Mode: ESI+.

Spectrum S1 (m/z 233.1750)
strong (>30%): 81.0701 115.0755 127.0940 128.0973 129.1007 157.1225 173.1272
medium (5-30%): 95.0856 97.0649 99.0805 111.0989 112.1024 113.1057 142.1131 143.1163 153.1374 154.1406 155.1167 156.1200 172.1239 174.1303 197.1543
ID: Precursor loses 2 H2O to 197.1543. Fragments with one fitting formula: 157.1225 C9H17O2+, 115.0755 C6H11O2+, 99.0805 C6H11O+. No formula scored well. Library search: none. Retention time: 382 s.

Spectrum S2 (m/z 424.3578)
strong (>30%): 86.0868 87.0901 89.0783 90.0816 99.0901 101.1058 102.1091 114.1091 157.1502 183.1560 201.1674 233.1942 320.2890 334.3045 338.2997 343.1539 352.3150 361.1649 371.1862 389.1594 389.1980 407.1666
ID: No formula scored well. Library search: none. Retention time: 383 s.

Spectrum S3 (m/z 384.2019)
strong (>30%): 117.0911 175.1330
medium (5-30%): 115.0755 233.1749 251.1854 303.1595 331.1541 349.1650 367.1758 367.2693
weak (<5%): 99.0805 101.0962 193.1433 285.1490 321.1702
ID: C19H30NO7+; most likely C19H26O7 as [M+NH4]+. No structure assigned. Estimated probability 0.90. Retention time: 385 s.
Peak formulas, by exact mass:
99.0805: C6H11O+
115.0755: C6H11O2+
117.0911: C6H13O2+
175.1330: C9H19O3+
233.1749: C12H25O4+
303.1595: C18H23O4+ loss of CH7NO3
321.1702: C18H25O5+ loss of CH5NO2
331.1541: C19H23O5+ loss of 2 H2O + NH3
349.1650: C19H25O6+ loss of H2O + NH3
367.1758: C19H27O7+ loss of NH3

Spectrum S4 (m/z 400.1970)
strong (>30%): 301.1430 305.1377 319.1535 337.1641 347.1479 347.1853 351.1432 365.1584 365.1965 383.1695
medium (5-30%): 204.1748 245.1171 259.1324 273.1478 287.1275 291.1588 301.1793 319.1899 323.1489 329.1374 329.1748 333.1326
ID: C19H30NO8+; most likely C19H26O8 as [M+NH4]+. No structure assigned. Estimated probability 0.94. Retention time: 391 s.
Peak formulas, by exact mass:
204.1748: C14H22N+
259.1324: C16H19O3+
273.1478: C17H21O3+
287.1275: C17H19O4+
291.1588: C17H23O4+
301.1430: C18H21O4+ loss of CH9NO4
305.1377: C17H21O5+ loss of C2H9NO3
319.1535: C18H23O5+ loss of CH7NO3
323.1489: C17H23O6+ loss of C2H7NO2
333.1326: C18H21O6+ loss of CH9NO2
337.1641: C18H25O6+ loss of CH5NO2
351.1432: C18H23O7+ loss of CH7NO
383.1695: C19H27O8+ loss of NH3

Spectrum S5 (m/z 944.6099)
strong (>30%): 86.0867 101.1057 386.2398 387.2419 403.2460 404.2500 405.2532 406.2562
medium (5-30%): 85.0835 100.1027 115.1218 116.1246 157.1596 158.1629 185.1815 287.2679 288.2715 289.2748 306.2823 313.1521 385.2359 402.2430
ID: No formula scored well. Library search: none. Retention time: 400 s.

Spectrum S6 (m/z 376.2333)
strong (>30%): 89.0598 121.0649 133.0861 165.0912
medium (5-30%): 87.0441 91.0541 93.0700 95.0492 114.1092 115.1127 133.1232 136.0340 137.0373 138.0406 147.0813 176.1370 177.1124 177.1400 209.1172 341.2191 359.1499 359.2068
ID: Likely OCCOCCOCCOCCOCCOCCOc1ccccc1 (C18H30O7, [M+NH4]+). Class: Phenol ethers. Estimated probability 0.74. Retention time: 406 s.
Candidates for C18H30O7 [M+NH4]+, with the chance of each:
OCCOCCOCCOCCOCCOCCOc1ccccc1: 0.74
not listed: 0.26
Peak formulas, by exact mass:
87.0441: C4H7O2+
89.0598: C4H9O2+ from *CCOCCO
91.0541: C7H7+
93.0700: C7H9+
95.0492: C6H7O+ from *Oc1ccccc1
115.1127: C7H15O+
121.0649: C8H9O+ from *CCOc1ccccc1
133.0861: C6H13O3+ from *CCOCCOCCO
133.1232: C7H17O2+
147.0813: C10H11O+
165.0912: C10H13O2+ from *CCOCCOc1ccccc1
177.1124: C8H17O4+ from *CCOCCOCCOCCO
359.2068: C18H31O7+ loss of NH3

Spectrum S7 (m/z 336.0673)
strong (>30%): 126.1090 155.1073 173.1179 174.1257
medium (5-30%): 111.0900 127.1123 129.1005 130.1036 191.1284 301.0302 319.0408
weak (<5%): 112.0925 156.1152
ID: Precursor loses H2O + NH3 to 301.0302. No formula scored well. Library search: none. Retention time: 418 s.

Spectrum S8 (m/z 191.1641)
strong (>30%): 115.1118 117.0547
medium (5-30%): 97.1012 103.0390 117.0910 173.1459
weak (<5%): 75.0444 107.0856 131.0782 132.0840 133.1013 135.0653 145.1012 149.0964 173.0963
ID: Best ion formula, uncertain: C10H23O3+. Retention time: 420 s.

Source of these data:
Source given for the study: environmental samples
Instrument: Q Exactive
Study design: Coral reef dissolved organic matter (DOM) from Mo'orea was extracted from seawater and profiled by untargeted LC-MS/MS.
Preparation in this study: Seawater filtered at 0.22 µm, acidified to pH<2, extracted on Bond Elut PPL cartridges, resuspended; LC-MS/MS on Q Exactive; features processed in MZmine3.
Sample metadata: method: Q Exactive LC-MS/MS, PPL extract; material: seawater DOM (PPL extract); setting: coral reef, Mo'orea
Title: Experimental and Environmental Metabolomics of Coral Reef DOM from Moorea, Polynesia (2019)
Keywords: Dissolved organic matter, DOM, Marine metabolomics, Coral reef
